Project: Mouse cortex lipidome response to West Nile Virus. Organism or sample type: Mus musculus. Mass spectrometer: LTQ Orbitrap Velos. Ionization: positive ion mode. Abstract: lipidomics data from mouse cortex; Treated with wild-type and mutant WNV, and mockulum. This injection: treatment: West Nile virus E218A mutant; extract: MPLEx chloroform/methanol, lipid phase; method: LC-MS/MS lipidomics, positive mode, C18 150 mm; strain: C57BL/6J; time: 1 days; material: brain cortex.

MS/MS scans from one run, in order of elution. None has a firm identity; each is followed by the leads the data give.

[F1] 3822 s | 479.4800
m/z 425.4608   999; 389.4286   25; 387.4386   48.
Tentative composition C32H63O2+. A better scan would help confirm this. Some main peaks are unassigned, so the spectrum may be mixed.

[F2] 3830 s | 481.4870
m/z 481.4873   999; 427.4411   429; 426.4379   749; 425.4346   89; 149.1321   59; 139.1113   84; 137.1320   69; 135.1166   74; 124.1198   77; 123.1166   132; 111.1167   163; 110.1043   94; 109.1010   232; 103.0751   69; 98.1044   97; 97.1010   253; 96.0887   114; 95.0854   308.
Low-mass fragments fit 149.1321 C11H17+, 139.1113 C9H15O+, 137.1320 C10H17+, 135.1166 C10H15+, 123.1166 C9H15+, 111.1167 C8H15+, 109.1010 C8H13+, 103.0751 C5H11O2+, 97.1010 C7H13+, 95.0854 C7H11+.

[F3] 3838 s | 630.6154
m/z 630.6162   22 = precursor; 612.6058   23; 282.2784   193 = C18H36NO+; 264.2678   999 = C18H34N+; 252.2678   121 = C17H34N+.
Tentatively the lipid Cer 42:2;O2 (C42H81NO3, [M+H-H2O]+). Estimated probability 0.51.

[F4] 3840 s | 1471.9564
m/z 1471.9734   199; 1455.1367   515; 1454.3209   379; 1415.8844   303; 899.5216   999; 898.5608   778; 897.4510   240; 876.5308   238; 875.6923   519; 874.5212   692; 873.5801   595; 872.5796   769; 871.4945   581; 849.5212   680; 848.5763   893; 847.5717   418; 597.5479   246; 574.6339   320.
Tentative composition C81H142NaO17P2+. A better scan would help confirm this. Some main peaks are unassigned, so the spectrum may be mixed.

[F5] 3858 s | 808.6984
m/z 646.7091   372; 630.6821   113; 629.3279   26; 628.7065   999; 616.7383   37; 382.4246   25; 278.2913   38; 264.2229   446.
Ion formula C49H94NO7+; adduct and structure open. A better scan would help confirm this.

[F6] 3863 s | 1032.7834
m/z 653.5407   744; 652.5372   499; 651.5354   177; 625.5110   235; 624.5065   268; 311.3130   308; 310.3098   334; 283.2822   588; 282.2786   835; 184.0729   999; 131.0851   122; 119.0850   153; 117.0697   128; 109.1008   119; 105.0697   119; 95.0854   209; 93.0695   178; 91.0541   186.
Tentative composition C61H109NO9P+. The selected precursor is its M+2 isotope peak. Estimated probability 0.66.

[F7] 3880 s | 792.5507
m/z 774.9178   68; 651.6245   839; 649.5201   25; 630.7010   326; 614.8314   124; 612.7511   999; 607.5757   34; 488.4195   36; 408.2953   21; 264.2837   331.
Tentative composition C45H79NO8P+. Some main peaks are unassigned, so the spectrum may be mixed.

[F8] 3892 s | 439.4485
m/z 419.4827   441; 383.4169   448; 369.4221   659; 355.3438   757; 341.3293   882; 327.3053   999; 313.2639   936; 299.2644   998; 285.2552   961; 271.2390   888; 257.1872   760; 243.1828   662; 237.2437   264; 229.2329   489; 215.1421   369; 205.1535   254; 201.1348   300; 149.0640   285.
Ion formula C29H59O2+; adduct and structure open. A better scan would help confirm this. Some main peaks are unassigned, so the spectrum may be mixed.

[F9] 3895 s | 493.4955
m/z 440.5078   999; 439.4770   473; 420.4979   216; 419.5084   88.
Tentative composition C33H65O2+. This ion alone may not settle the call. Some main peaks are unassigned, so the spectrum may be mixed.

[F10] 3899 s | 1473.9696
m/z 1297.5148   66; 1268.8585   33; 624.5038   73; 603.5139   33; 602.5272   53; 601.5161   49; 598.4913   53; 597.4820   53; 577.5221   31; 576.5035   110; 575.5030   69; 573.4987   30; 275.9707   100; 274.9685   999 = C3H10NaO9P2+; 256.9573   161 = C3H8NaO8P2+; 135.1170   38; 109.1004   43 = C8H13+; 95.0851   75 = C7H11+.
Tentatively the lipid CL 72:7 (C81H144O17P2, [M+Na]+). A better scan would help confirm this. Estimated probability 0.54.

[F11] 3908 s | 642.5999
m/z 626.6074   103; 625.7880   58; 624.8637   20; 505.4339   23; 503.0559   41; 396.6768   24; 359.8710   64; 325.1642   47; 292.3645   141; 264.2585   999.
Tentative composition C39H80NO5+.

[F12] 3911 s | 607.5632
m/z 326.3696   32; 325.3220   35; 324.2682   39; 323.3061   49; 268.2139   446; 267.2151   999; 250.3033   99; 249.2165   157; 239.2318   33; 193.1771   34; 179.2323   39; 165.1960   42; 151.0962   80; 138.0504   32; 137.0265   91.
Ion formula C39H75O4+; adduct and structure open. A better scan would help confirm this.

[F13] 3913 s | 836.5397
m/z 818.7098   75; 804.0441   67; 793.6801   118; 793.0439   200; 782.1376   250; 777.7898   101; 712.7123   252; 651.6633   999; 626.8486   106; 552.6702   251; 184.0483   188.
Ion formula C46H79NO10P+; adduct and structure open. A better scan would help confirm this.

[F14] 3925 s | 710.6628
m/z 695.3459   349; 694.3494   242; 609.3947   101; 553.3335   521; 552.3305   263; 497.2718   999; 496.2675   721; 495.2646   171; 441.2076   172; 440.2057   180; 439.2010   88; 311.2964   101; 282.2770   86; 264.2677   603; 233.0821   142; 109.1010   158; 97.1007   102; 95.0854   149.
Low-mass fragments fit 109.1010 C8H13+, 97.1007 C7H13+, 95.0854 C7H11+.

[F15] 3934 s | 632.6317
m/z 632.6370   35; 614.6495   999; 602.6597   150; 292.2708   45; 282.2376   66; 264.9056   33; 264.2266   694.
Ion formula C42H82NO2+; adduct and structure open. A better scan would help confirm this. Some main peaks are unassigned, so the spectrum may be mixed.

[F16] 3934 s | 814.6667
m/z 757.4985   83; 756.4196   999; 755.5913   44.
Tentative composition C54H88NO4+. A better scan would help confirm this. Some main peaks are unassigned, so the spectrum may be mixed.

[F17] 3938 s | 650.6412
m/z 159.1163   214 = C12H15+; 145.1007   306 = C11H13+; 135.1167   179 = C10H15+; 133.1007   236 = C10H13+; 131.0851   656 = C10H11+; 129.0696   198 = C10H9+; 123.1165   254 = C9H15+; 121.1007   354 = C9H13+; 119.0853   491 = C9H11+; 117.0693   485 = C9H9+; 111.1166   178 = C8H15+; 109.1010   628 = C8H13+; 107.0853   319 = C8H11+; 105.0696   536 = C8H9+; 97.1010   284 = C7H13+; 95.0853   999 = C7H11+; 93.0698   559 = C7H9+; 91.0540   898 = C7H7+.
Tentative composition C42H84NO3+. This ion alone may not settle the call. Estimated probability 0.60.

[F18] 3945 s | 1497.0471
m/z 1336.9636   62 = C72H140NO16P2+; 1297.7290   160; 675.3704   63; 463.2200   57 = C18H41O9P2+; 278.9402   304; 274.9684   999; 256.9575   283; 198.9717   102 = C3H3O10+; 195.0020   61; 176.9916   117; 147.1179   60; 121.1002   71 = C9H13+; 119.0853   76 = C9H11+; 109.1013   68 = C8H13+; 105.0697   88 = C8H9+; 95.0854   152 = C7H11+; 93.0699   104 = C7H9+; 91.0542   107 = C7H7+.
Tentative composition C83H152NO17P2+. Likely class: Glycerophospholipids. Estimated probability 0.64.

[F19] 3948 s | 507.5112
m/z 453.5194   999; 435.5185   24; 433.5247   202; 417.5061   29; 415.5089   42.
Tentative composition C34H67O2+. A better scan would help confirm this. Some main peaks are unassigned, so the spectrum may be mixed.

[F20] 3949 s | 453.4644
m/z 163.1477   268 = C12H19+; 153.1270   238 = C10H17O+; 149.1322   456 = C11H17+; 139.1114   372 = C9H15O+; 135.1166   634 = C10H15+; 125.0958   345 = C8H13O+; 121.1010   605 = C9H13+; 117.0908   406 = C6H13O2+; 111.1167   243 = C8H15+; 111.0802   277 = C7H11O+; 109.1010   463 = C8H13+; 107.0854   443 = C8H11+; 103.0752   999 = C5H11O2+; 101.0596   192 = C5H9O2+; 97.1010   806 = C7H13+; 97.0647   335 = C6H9O+; 95.0854   750 = C7H11+; 93.0697   359 = C7H9+.
Tentatively methyl nonacosanoate, CCCCCCCCCCCCCCCCCCCCCCCCCCCCC(=O)OC or a related isomer (C30H60O2, [M+H]+). Estimated probability 0.51.
Chance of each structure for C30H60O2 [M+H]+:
methyl nonacosanoate, CCCCCCCCCCCCCCCCCCCCCCCCCCCCC(=O)OC 0.37
ethyl octacosanoate, CCCCCCCCCCCCCCCCCCCCCCCCCCCC(=O)OCC 0.06
Octyl docosanoate, CCCCCCCCCCCCCCCCCCCCCC(=O)OCCCCCCCC 0.04
none of these 0.53

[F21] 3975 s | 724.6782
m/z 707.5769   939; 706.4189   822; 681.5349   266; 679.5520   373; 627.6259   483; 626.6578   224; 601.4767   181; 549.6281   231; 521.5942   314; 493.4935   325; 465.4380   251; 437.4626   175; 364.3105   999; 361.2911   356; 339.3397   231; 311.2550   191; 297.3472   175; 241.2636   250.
Tentative composition C45H90NO5+.

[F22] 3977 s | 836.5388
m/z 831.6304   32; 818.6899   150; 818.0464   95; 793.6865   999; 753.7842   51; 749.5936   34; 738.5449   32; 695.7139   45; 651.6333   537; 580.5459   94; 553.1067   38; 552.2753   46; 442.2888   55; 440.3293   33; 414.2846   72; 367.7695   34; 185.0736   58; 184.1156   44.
Ion formula C46H79NO10P+; adduct and structure open. A better scan would help confirm this.

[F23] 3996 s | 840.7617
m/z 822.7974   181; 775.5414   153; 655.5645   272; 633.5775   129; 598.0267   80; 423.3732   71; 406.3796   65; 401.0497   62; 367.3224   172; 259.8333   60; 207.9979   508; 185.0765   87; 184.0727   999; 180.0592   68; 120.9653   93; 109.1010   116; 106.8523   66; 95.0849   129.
Low-mass fragments fit 109.1010 C8H13+, 95.0849 C7H11+.

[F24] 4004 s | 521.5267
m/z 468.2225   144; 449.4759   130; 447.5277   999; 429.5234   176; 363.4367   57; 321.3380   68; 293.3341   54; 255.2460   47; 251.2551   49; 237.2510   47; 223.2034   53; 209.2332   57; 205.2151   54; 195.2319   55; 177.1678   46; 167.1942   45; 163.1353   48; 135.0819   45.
Likely inorganic or metal-containing ion. A better scan would help confirm this. Estimated probability 0.76.

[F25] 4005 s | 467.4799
m/z 163.1477   254 = C12H19+; 153.1271   244 = C10H17O+; 149.1320   487 = C11H17+; 139.1113   405 = C9H15O+; 135.1165   689 = C10H15+; 125.0958   372 = C8H13O+; 123.1165   216 = C9H15+; 121.1009   668 = C9H13+; 117.0908   403 = C6H13O2+; 111.1166   253 = C8H15+; 111.0803   300 = C7H11O+; 109.1010   483 = C8H13+; 107.0853   414 = C8H11+; 103.0752   999 = C5H11O2+; 97.1010   859 = C7H13+; 97.0646   390 = C6H9O+; 95.0854   834 = C7H11+; 93.0697   388 = C7H9+.
Tentative composition C31H63O2+. Likely class: Fatty Acyls. Estimated probability 0.76.
